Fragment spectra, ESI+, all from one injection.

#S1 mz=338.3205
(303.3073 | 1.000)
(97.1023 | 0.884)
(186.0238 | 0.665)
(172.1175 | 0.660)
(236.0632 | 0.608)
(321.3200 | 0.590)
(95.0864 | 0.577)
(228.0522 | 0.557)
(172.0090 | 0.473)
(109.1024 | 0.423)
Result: Low-mass fragments fit 97.1023 C7H13+. Observed at 1621 s.

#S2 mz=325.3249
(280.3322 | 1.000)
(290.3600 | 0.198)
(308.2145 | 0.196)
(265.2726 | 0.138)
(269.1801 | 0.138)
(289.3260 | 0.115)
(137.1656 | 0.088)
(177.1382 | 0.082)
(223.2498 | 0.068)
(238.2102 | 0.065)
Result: Best ion formula, uncertain: C20H41N2O+. This ion alone may not settle the call. Some main peaks are unassigned, so the spectrum may be mixed. Observed at 1615 s.

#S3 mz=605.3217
(335.1724 | 1.000)
(549.3160 | 0.733)
(279.1098 | 0.506)
(271.2198 | 0.405)
(493.2402 | 0.228)
(297.1359 | 0.149)
(241.0764 | 0.147) C8H19O4P2+
(215.1113 | 0.096)
(223.1288 | 0.083)
(243.2383 | 0.073)
Result: Likely Bis (2,4-di-tert-butylphenyl) pentaerythritol diphosphite, CC(C)(C)c1ccc(OP2OCC3(CO2)COP(Oc2ccc(C(C)(C)C)cc2C(C)(C)C)OC3)c(C(C)(C)C)c1 (C33H50O6P2, [M+H]+). Class: Benzene and substituted derivatives. A better scan would help confirm this. Confidence 0.73. Observed at 1612 s.
Ranked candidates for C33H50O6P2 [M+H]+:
Bis (2,4-di-tert-butylphenyl) pentaerythritol diphosphite, CC(C)(C)c1ccc(OP2OCC3(CO2)COP(Oc2ccc(C(C)(C)C)cc2C(C)(C)C)OC3)c(C(C)(C)C)c1 (73%)
not listed (27%)

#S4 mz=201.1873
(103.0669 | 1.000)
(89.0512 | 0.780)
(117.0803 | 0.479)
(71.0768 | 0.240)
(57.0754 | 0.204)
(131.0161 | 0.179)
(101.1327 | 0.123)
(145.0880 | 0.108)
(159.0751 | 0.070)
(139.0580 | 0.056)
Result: The ion is C12H25O2+. A better scan would help confirm this. Some main peaks are unassigned, so the spectrum may be mixed. Observed at 1502 s.

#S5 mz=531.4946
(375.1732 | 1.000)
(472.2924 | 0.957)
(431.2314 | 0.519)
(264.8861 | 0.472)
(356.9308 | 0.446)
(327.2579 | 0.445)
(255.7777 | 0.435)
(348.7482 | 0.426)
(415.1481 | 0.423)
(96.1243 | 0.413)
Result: Best ion formula, uncertain: C34H63N2O2+. A better scan would help confirm this. Observed at 1626 s.

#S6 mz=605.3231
(335.1321 | 1.000)
(549.2563 | 0.657) C29H43O6P2+ loss of C4H8
(279.0504 | 0.446)
(271.1381 | 0.372)
(493.1368 | 0.208)
(297.0723 | 0.161)
(215.1659 | 0.105) C12H23O3+
(241.0306 | 0.100)
(223.0719 | 0.076)
(243.1613 | 0.058)
Result: The ion is C33H51O6P2+. A better scan would help confirm this. Confidence 0.97. Observed at 1442 s.

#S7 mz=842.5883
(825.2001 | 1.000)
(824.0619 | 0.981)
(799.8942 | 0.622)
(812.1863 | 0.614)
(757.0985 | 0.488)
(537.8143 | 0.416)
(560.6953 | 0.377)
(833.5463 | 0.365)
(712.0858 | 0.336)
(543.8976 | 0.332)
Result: Best ion formula, uncertain: C50H76N5O6+. This ion alone may not settle the call. Some main peaks are unassigned, so the spectrum may be mixed. Observed at 1412 s.

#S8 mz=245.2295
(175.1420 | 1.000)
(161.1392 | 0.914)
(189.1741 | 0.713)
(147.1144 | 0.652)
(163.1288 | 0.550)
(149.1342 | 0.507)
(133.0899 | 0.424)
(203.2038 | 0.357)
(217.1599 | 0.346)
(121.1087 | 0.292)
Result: Best ion formula, uncertain: C18H29+. A better scan would help confirm this. Some main peaks are unassigned, so the spectrum may be mixed. Observed at 1549 s.

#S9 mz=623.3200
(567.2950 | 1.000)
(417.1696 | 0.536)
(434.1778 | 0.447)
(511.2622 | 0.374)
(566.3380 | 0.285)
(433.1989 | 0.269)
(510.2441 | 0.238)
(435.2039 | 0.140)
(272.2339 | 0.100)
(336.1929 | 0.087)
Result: Best ion formula, uncertain: C33H51O7P2+. The selected precursor is its M+2 isotope peak. Observed at 1510 s.

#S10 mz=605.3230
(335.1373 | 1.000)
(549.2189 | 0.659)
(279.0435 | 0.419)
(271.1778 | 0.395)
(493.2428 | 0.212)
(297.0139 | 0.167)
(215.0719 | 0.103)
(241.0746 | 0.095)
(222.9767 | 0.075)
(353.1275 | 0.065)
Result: Likely Bis (2,4-di-tert-butylphenyl) pentaerythritol diphosphite, CC(C)(C)c1ccc(OP2OCC3(CO2)COP(Oc2ccc(C(C)(C)C)cc2C(C)(C)C)OC3)c(C(C)(C)C)c1 (C33H50O6P2, [M+H]+). Class: Benzene and substituted derivatives. A better scan would help confirm this. Confidence 0.73. Observed at 1513 s.
Ranked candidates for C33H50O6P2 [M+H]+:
Bis (2,4-di-tert-butylphenyl) pentaerythritol diphosphite, CC(C)(C)c1ccc(OP2OCC3(CO2)COP(Oc2ccc(C(C)(C)C)cc2C(C)(C)C)OC3)c(C(C)(C)C)c1 (73%)
not listed (27%)

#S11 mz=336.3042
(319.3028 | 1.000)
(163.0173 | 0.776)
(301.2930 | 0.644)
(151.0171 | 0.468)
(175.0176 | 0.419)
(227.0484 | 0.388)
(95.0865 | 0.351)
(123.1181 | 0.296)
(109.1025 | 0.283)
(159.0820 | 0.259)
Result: Low-mass fragments fit 109.1025 C8H13+. Observed at 1498 s.

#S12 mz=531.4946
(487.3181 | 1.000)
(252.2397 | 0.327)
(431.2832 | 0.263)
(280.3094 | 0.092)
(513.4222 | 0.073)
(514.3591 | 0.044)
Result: Best ion formula, uncertain: C34H63N2O2+. A better scan would help confirm this. Some main peaks are unassigned, so the spectrum may be mixed. Observed at 1627 s.

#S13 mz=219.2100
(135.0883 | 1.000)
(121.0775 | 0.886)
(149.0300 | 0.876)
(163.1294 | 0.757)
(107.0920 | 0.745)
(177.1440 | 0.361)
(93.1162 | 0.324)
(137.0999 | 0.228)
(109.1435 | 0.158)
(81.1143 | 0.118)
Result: The ion is C16H27+. A better scan would help confirm this. Some main peaks are unassigned, so the spectrum may be mixed. Observed at 1571 s.

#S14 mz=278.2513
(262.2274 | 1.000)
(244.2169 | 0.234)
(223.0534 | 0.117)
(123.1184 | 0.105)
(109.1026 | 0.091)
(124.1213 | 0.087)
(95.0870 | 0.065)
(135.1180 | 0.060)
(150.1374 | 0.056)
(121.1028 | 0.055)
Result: The ion is C18H32NO+. A better scan would help confirm this. Observed at 1424 s.

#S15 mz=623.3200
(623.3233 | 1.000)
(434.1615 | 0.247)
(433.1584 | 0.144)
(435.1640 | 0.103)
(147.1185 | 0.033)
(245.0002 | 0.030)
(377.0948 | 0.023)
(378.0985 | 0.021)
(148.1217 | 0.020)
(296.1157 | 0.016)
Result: Best ion formula, uncertain: C33H51O7P2+. The selected precursor is its M+2 isotope peak. Observed at 1659 s.

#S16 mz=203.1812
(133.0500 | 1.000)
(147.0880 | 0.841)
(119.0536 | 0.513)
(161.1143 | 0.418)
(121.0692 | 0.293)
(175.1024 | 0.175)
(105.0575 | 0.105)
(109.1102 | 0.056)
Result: The ion is C15H23+. A better scan would help confirm this. Some main peaks are unassigned, so the spectrum may be mixed. Observed at 1567 s.

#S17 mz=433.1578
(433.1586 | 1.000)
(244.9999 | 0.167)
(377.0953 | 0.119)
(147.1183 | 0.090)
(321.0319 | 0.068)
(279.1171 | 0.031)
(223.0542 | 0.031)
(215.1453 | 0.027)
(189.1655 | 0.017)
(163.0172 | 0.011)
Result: Mass differences fit C4H8 to 377.0953. Candidate ion formulas, none certain: C20H25N4O5S+ 0.22. Observed at 1561 s.

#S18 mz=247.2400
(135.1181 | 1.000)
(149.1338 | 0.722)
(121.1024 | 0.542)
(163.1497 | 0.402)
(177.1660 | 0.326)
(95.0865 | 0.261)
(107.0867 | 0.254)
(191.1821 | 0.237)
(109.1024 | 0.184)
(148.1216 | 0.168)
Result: Unknown. Observed at 1628 s.

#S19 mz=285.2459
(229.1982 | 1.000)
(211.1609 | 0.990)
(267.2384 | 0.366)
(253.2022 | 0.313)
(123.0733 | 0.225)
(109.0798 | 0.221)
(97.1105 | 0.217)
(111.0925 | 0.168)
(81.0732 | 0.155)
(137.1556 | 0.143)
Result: The ion is C17H33O3+. A better scan would help confirm this. Some main peaks are unassigned, so the spectrum may be mixed. Observed at 1448 s.

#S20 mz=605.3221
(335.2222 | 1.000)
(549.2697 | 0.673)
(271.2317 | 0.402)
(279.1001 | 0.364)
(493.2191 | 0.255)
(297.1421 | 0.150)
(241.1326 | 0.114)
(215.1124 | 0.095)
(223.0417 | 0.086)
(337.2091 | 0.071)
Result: The ion is C33H51O6P2+. A better scan would help confirm this. Observed at 1671 s.

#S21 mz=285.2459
(285.2454 | 1.000) C17H33O3+ (precursor)
(229.2185 | 0.129) C14H29O2+ loss of C3H4O
(95.0866 | 0.105) C7H11+
(109.1024 | 0.080) C8H13+
(211.2078 | 0.065) C14H27O+ loss of C3H6O2
(123.1181 | 0.047) C9H15+
(111.1181 | 0.031) C8H15+
(97.1023 | 0.030) C7H13+
(137.1338 | 0.025) C10H17+
(103.0765 | 0.018) C5H11O2+
Result: Tentatively the lipid MG 14:0 (C17H34O4, [M+H-H2O]+). Confidence 0.59. Observed at 1447 s.

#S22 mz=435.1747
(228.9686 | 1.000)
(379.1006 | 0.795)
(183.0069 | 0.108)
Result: Ion C19H33O7P2+, likely [M+H]+ of C19H32O7P2; structure open. A better scan would help confirm this. Confidence 0.88. Observed at 1493 s.
Ranked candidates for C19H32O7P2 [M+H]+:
CC(C)(C)c1ccc(OP2OCC(CO)(COP(O)O)CO2)c(C(C)(C)C)c1 (in silico) (16%)
not listed (84%)

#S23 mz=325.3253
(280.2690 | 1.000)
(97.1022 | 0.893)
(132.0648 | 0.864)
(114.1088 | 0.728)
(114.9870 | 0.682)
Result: Best ion formula, uncertain: C20H41N2O+. A better scan would help confirm this. Observed at 1548 s.

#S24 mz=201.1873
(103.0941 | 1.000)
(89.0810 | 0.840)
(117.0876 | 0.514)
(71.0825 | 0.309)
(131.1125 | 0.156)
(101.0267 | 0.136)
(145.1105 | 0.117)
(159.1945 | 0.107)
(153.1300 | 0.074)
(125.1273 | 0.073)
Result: The ion is C12H25O2+. A better scan would help confirm this. Some main peaks are unassigned, so the spectrum may be mixed. Observed at 1503 s.

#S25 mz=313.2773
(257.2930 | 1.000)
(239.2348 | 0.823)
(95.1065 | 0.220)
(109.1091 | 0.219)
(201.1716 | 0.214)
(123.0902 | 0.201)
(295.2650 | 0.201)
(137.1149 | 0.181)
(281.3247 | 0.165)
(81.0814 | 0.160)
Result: The ion is C19H37O3+. A better scan would help confirm this. Some main peaks are unassigned, so the spectrum may be mixed. Observed at 1676 s.

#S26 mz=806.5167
(806.5153 | 1.000) C48H69N3NaO6+ (precursor)
(370.1776 | 0.180)
(588.3467 | 0.138)
(152.0082 | 0.047) C3H3N3NaO3+
(241.1586 | 0.032)
(219.1765 | 0.031)
(184.0752 | 0.026)
Result: Tentatively CC(C)Cc1cc(Cn2c(=O)n(Cc3cc(CC(C)C)c(O)c(C(C)(C)C)c3)c(=O)n(Cc3cc(CC(C)C)c(O)c(C(C)(C)C)c3)c2=O)cc(C(C)(C)C)c1O or a related isomer (C48H69N3O6, [M+Na]+). Class: Benzene and substituted derivatives. Confidence 0.51. Observed at 1632 s.
Ranked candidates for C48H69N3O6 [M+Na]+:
Irganox 3114, CC(C)(C)c1cc(Cn2c(=O)n(Cc3cc(C(C)(C)C)c(O)c(C(C)(C)C)c3)c(=O)n(Cc3cc(C(C)(C)C)c(O)c(C(C)(C)C)c3)c2=O)cc(C(C)(C)C)c1O (30%)
CC(C)Cc1cc(Cn2c(=O)n(Cc3cc(CC(C)C)c(O)c(C(C)(C)C)c3)c(=O)n(Cc3cc(CC(C)C)c(O)c(C(C)(C)C)c3)c2=O)cc(C(C)(C)C)c1O (3%)
not listed (67%)

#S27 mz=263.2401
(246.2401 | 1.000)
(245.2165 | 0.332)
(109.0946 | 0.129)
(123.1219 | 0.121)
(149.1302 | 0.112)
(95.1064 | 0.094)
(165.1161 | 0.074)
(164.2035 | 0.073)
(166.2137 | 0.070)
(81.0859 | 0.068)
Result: The ion is C18H31O+. A better scan would help confirm this. Some main peaks are unassigned, so the spectrum may be mixed. Observed at 1619 s.

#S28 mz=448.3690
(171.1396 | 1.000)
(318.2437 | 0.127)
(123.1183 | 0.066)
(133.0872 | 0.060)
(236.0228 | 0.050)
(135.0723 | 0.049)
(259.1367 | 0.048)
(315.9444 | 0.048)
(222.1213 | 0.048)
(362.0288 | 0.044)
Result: Low-mass fragments fit 123.1183 C9H15+. Candidate ion formulas, none certain: C24H50NO6+ 0.15. Observed at 1397 s.

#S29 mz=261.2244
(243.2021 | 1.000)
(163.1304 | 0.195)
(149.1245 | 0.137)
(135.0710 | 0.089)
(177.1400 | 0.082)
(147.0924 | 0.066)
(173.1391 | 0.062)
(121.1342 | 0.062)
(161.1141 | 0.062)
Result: Best ion formula, uncertain: C18H29O+. This ion alone may not settle the call. Some main peaks are unassigned, so the spectrum may be mixed. Observed at 1508 s.

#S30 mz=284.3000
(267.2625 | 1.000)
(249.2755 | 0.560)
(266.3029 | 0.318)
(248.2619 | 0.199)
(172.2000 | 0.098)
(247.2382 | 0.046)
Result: Best ion formula, uncertain: C18H38NO+. A better scan would help confirm this. Some main peaks are unassigned, so the spectrum may be mixed. Observed at 1613 s.

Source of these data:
Species: Mus musculus
Mass spectrometer: LTQ Orbitrap Velos
Preparation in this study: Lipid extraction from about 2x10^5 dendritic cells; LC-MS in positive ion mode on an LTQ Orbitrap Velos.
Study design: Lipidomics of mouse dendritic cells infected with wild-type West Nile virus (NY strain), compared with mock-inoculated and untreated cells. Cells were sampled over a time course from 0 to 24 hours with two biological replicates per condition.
Time: 8 h
Treatment: mock inoculum
Method: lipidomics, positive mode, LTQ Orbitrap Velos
Material: dendritic cells
Project: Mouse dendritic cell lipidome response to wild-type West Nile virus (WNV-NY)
